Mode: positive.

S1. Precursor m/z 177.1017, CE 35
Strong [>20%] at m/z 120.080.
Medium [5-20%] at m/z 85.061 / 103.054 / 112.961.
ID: Ion C10H13N2O+, likely [M+H]+ of C10H12N2O; structure open. Estimated probability 0.84. Observed at 468 s.
Peak assignments: 103.054 C8H7+ (C2H6N2O lost); 120.080 C8H10N+ (C2H3NO lost)

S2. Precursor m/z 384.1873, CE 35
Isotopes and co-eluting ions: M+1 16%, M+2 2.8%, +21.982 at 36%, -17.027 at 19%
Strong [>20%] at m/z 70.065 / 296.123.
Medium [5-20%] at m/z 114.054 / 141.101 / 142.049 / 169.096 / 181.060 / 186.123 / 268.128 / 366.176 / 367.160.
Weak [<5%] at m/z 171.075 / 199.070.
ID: Ion C16H26N5O6+, likely [M+H]+ of C16H25N5O6; structure open. Estimated probability 0.82. Observed at 463 s.
Peak assignments: 70.065 C4H8N+; 114.054 C5H8NO2+; 141.101 C7H13N2O+; 142.049 C6H8NO3+; 169.096 C8H13N2O2+; 171.075 C7H11N2O3+; 181.060 C8H9N2O3+; 186.123 C8H16N3O2+; 199.070 C8H11N2O4+; 268.128 C12H18N3O4+; 296.123 C13H18N3O5+ (C3H8N2O lost); 366.176 C16H24N5O5+ (H2O lost); 367.160 C16H23N4O6+ (NH3 lost)
Ranked candidates for C16H25N5O6 [M+H]+: CC(NC(=O)C1CCCN1C(=O)CNC(=O)C1CC(O)CN1C=O)C(N)=O (in silico) 0.19; something else 0.81

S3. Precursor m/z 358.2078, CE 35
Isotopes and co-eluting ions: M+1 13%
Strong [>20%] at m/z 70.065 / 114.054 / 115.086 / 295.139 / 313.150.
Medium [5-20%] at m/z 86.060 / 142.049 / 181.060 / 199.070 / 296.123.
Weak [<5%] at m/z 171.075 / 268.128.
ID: Ion formula probably C15H28N5O5+. This scan alone may not settle the call. Estimated probability 0.70. Observed at 460 s.
Peak assignments: 70.065 C4H8N+; 86.060 C4H8NO+; 114.054 C5H8NO2+; 115.086 C5H11N2O+; 142.049 C6H8NO3+; 171.075 C7H11N2O3+; 181.060 C8H9N2O3+; 199.070 C8H11N2O4+; 268.128 C12H18N3O4+ (C3H10N2O lost); 295.139 C13H19N4O4+ (C2H9NO lost); 313.150 C13H21N4O5+ (C2H7N lost)

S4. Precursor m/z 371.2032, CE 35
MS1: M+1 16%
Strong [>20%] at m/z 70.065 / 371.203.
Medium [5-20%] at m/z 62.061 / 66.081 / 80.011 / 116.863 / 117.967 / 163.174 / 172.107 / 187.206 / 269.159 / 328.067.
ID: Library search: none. No confident formula. Observed at 463 s.

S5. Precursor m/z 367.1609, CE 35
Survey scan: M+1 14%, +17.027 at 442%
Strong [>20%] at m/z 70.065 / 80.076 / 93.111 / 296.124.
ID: Ion formula probably C16H23N4O6+. This ion alone may not settle the call. Estimated probability 0.58. Observed at 466 s.
Peak assignments: 70.065 C4H8N+

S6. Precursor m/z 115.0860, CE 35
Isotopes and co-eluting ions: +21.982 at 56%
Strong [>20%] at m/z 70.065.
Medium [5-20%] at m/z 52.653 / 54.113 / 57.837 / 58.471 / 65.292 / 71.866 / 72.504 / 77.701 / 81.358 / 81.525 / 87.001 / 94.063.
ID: Ion formula C5H11N2O+; adduct and structure open. Possibly formed in the source. Estimated probability 1.00. Observed at 471 s.
Peak assignments: 70.065 C4H8N+ (CH3NO lost)

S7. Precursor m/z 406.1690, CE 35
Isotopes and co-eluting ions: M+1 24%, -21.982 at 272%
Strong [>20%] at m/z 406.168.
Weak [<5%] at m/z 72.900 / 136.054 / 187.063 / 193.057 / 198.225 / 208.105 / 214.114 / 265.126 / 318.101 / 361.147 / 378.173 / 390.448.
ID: Ion C16H25N5NaO6+, likely [M+Na]+ of C16H25N5O6; structure open. This ion alone may not settle the call. Estimated probability 0.76. Observed at 461 s.
Peak assignments: 193.057 C7H10N2NaO3+; 208.105 C8H15N3NaO2+; 265.126 C10H18N4NaO3+; 361.147 C15H22N4NaO5+ (CH3NO lost); 378.173 C15H25N5NaO5+ (CO lost); 406.168 precursor

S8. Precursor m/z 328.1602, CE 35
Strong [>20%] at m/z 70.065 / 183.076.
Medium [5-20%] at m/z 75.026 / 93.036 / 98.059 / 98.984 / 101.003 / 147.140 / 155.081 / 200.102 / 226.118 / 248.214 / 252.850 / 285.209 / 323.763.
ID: Ion formula probably C13H22N5O5+. Estimated probability 0.69. The spectrum may be mixed. Observed at 466 s.
Peak assignments: 70.065 C4H8N+; 98.059 C5H8NO+; 155.081 C7H11N2O2+; 183.076 C8H11N2O3+; 200.102 C8H14N3O3+; 226.118 C10H16N3O3+

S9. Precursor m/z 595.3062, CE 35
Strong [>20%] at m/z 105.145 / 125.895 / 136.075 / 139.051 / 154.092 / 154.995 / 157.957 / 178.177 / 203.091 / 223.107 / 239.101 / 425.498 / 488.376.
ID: Ion C27H43N6O9+, likely [M+NH4]+ of C27H39N5O9; structure open. This scan alone may not settle the call. Estimated probability 0.91. Observed at 465 s.
Peak assignments: 136.075 C8H10NO+; 154.995 C4HN3O4+•; 223.107 C11H15N2O3+; 239.101 C11H15N2O4+

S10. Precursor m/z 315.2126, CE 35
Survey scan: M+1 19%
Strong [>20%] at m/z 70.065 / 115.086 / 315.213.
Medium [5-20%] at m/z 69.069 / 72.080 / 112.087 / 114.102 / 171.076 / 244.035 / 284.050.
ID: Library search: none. No confident formula. Observed at 464 s.

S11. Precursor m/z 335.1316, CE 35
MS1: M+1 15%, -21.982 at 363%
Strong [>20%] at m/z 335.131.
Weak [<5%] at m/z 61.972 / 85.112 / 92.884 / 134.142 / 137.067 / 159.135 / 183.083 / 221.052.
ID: Ion formula probably C13H20N4NaO5+. This scan alone may not settle the call. Observed at 460 s.

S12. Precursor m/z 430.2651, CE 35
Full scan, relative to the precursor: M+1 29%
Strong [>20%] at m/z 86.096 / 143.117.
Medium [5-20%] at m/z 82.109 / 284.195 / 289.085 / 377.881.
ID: Ion formula probably C19H36N5O6+. This scan alone may not settle the call. Estimated probability 0.70. Observed at 469 s.
Peak assignments: 86.096 C5H12N+; 143.117 C7H15N2O+; 284.195 C14H26N3O3+

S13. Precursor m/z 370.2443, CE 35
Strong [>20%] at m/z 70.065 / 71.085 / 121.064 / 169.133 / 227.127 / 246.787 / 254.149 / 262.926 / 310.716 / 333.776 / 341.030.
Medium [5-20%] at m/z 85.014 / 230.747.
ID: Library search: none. No confident formula. The spectrum may be mixed. Observed at 469 s.

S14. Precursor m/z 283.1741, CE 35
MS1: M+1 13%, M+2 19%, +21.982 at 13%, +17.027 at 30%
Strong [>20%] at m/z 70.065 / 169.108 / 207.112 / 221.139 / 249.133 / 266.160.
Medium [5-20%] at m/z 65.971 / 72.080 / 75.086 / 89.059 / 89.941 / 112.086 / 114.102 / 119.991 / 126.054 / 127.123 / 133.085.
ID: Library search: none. No confident formula. Observed at 461 s.

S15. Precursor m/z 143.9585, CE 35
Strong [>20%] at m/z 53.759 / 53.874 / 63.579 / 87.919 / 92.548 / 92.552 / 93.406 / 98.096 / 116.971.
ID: Likely inorganic or metal-containing ion. This scan alone may not settle the call. Estimated probability 0.78. Observed at 469 s.

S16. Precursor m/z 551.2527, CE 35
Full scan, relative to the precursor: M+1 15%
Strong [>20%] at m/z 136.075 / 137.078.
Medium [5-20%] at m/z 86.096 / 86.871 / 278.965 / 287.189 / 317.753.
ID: Ion C25H36N5O9+, likely [M+H]+ of C25H35N5O9; structure open. What was isolated is the M+1 isotope of that ion. Estimated probability 0.85. Observed at 465 s.

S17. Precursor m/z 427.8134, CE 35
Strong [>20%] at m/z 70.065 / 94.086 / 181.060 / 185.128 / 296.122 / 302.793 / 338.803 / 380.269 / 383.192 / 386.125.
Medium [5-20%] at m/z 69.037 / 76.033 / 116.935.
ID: Likely inorganic or metal-containing ion. This scan alone may not settle the call. Estimated probability 0.78. The spectrum may be mixed. Observed at 469 s.

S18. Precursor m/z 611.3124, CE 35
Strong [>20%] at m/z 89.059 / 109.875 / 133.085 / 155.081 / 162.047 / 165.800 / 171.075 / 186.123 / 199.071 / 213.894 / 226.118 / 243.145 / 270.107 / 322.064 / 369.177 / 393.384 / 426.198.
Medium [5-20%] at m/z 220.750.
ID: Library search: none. No confident formula. The spectrum may be mixed. Observed at 472 s.

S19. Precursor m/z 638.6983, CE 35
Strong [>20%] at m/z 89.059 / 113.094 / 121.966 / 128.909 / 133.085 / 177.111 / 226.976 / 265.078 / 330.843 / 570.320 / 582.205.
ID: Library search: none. No confident formula. The spectrum may be mixed. Observed at 469 s.

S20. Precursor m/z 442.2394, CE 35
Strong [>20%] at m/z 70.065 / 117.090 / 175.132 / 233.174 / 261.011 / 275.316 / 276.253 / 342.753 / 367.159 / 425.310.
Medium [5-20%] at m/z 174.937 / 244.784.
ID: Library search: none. No confident formula. The spectrum may be mixed. Observed at 463 s.

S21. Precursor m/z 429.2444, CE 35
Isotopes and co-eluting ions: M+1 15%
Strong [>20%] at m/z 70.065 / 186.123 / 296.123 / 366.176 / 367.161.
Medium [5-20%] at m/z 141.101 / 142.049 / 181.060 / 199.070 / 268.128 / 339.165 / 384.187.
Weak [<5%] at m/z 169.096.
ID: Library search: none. No confident formula. Losses from the precursor: C2H7N to 384.187. Observed at 462 s.

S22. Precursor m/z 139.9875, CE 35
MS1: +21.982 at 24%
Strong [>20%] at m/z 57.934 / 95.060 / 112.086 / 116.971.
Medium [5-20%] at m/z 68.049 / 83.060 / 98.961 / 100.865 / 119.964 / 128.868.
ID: Likely inorganic or metal-containing ion. This scan alone may not settle the call. Estimated probability 0.78. Observed at 459 s.

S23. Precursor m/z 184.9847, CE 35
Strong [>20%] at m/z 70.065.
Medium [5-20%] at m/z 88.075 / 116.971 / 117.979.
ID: Likely inorganic or metal-containing ion. Estimated probability 0.80. The spectrum may be mixed. Observed at 463 s.

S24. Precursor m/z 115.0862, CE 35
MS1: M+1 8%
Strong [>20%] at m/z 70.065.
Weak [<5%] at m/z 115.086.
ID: Ion C5H11N2O+, likely [M+H]+ of C5H10N2O; structure open. Estimated probability 0.75. Observed at 463 s.
Peak assignments: 70.065 C4H8N+ (CH3NO lost); 115.086 precursor
Ranked candidates: 3-aminopiperidin-2-one, NC1CCCNC1=O as [M+H]+ 0.33; Ornithine, NCCCC(N)C(=O)O as [M+H-H2O]+ 0.18; something else 0.49

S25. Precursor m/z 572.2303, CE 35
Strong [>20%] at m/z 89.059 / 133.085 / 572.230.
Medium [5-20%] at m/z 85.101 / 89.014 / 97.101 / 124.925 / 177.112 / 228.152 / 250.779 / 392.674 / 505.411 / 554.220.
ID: Ion C25H35N5NaO9+, likely [M+Na]+ of C25H35N5O9; structure open. This scan alone may not settle the call. Estimated probability 0.84. The spectrum may be mixed. Observed at 464 s.
Peak assignments: 85.101 C6H13+; 89.059 C4H9O2+; 97.101 C7H13+; 133.085 C6H13O3+; 554.220 C25H33N5NaO8+ (H2O lost); 572.230 precursor

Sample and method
Organism or sample type: Homo sapiens
Mass spectrometer: Obitrap ID-X Tribrid
Study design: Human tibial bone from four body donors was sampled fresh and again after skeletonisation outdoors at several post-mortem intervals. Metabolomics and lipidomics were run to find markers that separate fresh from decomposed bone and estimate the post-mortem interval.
Method: HILIC, positive ESI, metabolomics
Material: tibial bone
Clinical group: deceased body donor
Decomposition stage: Skeletonised
Time: 834 days post-mortem
Study: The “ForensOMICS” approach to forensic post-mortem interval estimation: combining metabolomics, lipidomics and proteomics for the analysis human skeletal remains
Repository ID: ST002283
